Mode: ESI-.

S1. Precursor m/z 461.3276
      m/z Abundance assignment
 461.3252      1.00 C28H45O5- precursor
  59.0135      0.09 C2H3O2-
 417.2956      0.09
Annotation: Ion formula probably C28H45O5-. (p = 0.83).

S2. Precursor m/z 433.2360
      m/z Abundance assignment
 152.9960      1.00 C3H6O5P-
 433.2367      0.79 C21H38O7P- precursor
  78.9589      0.27    O3P-
 227.0481      0.04 C10H12O4P-
 389.3055      0.04
 171.0065      0.03
  96.9695      0.02
Annotation: Tentatively the lipid LPA 18:2 (C21H39O7P, [M-H]-). (p = 0.83).

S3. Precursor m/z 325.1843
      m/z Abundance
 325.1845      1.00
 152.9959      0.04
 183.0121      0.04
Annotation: Ion formula C18H29O3S-; adduct and structure open. This scan alone may not settle the call.

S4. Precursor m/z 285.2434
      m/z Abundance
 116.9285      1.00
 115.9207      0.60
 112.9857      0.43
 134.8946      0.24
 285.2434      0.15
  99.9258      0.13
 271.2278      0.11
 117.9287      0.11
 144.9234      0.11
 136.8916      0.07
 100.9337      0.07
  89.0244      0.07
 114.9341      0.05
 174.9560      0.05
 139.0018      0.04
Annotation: Ion formula probably C17H33O3-. Some main peaks are unassigned, so the spectrum may be mixed.

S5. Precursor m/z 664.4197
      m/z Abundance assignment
 125.0972      1.00 C8H13O-
 201.1133      0.98 C10H17O4-
 255.2330      0.73 C16H31O2-
 664.4200      0.44 C33H63NO10P- precursor
  78.9590      0.29    O3P-
  97.0659      0.20  C6H9O-
 605.3463      0.13 C30H54O10P- (loss of C3H9N)
 123.0816      0.12 C8H11O-
 480.3103      0.10 C23H47NO7P-
 122.9854      0.07 C2H4O4P-
  57.0343      0.06  C3H5O-
 168.0432      0.05 C4H11NO4P-
 152.9960      0.03
 187.0979      0.03
Annotation: Tentatively the lipid PC 25:1;O2 (C33H64NO10P, [M-H]-). (p = 0.56).

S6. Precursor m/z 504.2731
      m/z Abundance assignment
 504.2734      1.00 C24H43NO8P- precursor
 279.2331      0.61 C18H31O2-
 152.9958      0.12 C3H6O5P-
Annotation: Ion C24H43NO8P-, likely [M-H]- of C24H44NO8P; structure open. Likely class: Glycerophospholipids. (p = 0.99).
Candidates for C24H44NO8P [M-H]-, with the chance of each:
  CCCCCC=CCC=CCCCCCCCC(=O)OCC(O)COP(=O)(O)OCCNC=O (in silico): 0.18
  CCCCC=CCC=CCCCCCCCC(=O)NCCOP(=O)(O)OCC(O)COC(C)=O: 0.06
  something else: 0.76

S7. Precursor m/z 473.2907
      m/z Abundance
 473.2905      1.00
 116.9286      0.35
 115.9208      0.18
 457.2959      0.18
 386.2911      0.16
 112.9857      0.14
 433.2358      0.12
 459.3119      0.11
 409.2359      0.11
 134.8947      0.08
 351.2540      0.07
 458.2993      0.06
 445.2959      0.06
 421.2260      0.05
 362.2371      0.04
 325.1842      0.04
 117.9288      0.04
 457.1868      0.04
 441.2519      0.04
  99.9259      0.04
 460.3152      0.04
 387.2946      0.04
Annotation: Ion formula probably C28H41O6-.

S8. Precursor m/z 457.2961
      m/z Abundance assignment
 457.2959      1.00 C28H41O5- precursor
 117.0195      0.80 C4H5O4-
 313.1810      0.65 C20H25O3-
 369.2074      0.16 C23H29O4- (loss of C5H12O)
 357.1704      0.14 C21H25O5-
 413.1985      0.14
Annotation: Ion C28H41O5-, likely [M-H]- of C28H42O5; structure open. (p = 0.88).

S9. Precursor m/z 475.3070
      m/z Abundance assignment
 475.3076      1.00 C28H43O6- precursor
 457.2962      0.22 C28H41O5- (loss of H2O)
 439.2856      0.20 C28H39O4- (loss of 2 H2O)
Annotation: Ion formula probably C28H43O6-. Likely class: Steroids and steroid derivatives. (p = 0.83).

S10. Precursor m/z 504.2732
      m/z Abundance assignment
 504.2727      1.00 C24H43NO8P- precursor
 279.2332      0.95 C18H31O2-
 152.9959      0.10 C3H6O5P-
Annotation: Ion C24H43NO8P-, likely [M-H]- of C24H44NO8P; structure open. Likely class: Glycerophospholipids. (p = 0.99).
Candidates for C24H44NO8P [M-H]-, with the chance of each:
  CCCCCC=CCC=CCCCCCCCC(=O)OCC(O)COP(=O)(O)OCCNC=O (in silico): 0.18
  CCCCC=CCC=CCCCCCCCC(=O)NCCOP(=O)(O)OCC(O)COC(C)=O: 0.06
  something else: 0.76

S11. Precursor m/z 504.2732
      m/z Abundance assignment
 279.2331      1.00 C18H31O2-
 504.2715      0.83 C24H43NO8P- precursor
 152.9959      0.08 C3H6O5P-
Annotation: Ion C24H43NO8P-, likely [M-H]- of C24H44NO8P; structure open. Likely class: Glycerophospholipids. (p = 0.99).
Candidates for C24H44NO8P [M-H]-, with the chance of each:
  CCCCCC=CCC=CCCCCCCCC(=O)OCC(O)COP(=O)(O)OCCNC=O (in silico): 0.18
  CCCCC=CCC=CCCCCCCCC(=O)NCCOP(=O)(O)OCC(O)COC(C)=O: 0.06
  something else: 0.76

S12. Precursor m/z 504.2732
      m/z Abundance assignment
 504.2724      1.00 C24H43NO8P- precursor
 279.2332      0.65 C18H31O2-
 152.9959      0.15 C3H6O5P-
Annotation: Ion C24H43NO8P-, likely [M-H]- of C24H44NO8P; structure open. Likely class: Glycerophospholipids. (p = 0.99).
Candidates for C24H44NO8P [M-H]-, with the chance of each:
  CCCCCC=CCC=CCCCCCCCC(=O)OCC(O)COP(=O)(O)OCCNC=O (in silico): 0.18
  CCCCC=CCC=CCCCCCCCC(=O)NCCOP(=O)(O)OCC(O)COC(C)=O: 0.06
  something else: 0.76

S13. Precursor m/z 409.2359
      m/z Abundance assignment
 152.9958      1.00 C3H6O5P-
  78.9589      0.88    O3P-
 409.2361      0.22 C19H38O7P- precursor
  96.9696      0.08  H2O4P-
 150.9802      0.03
 171.0069      0.02
 255.2333      0.02
Annotation: Likely the lipid LPA 16:0 (C19H39O7P, [M-H]-). (p = 0.84).

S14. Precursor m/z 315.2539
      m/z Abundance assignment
 315.2545      1.00 C18H35O4- precursor
  72.9929      0.15  C2HO3-
  75.0086      0.03 C2H3O3-
Annotation: Ion formula probably C18H35O4-. (p = 0.64).

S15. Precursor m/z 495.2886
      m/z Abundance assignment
 459.3123      1.00 C28H43O5- (loss of HCl)
 495.2851      0.18 C28H44ClO5- precursor
  59.0135      0.14 C2H3O2-
Annotation: Ion formula probably C28H44ClO5-. (p = 0.83).
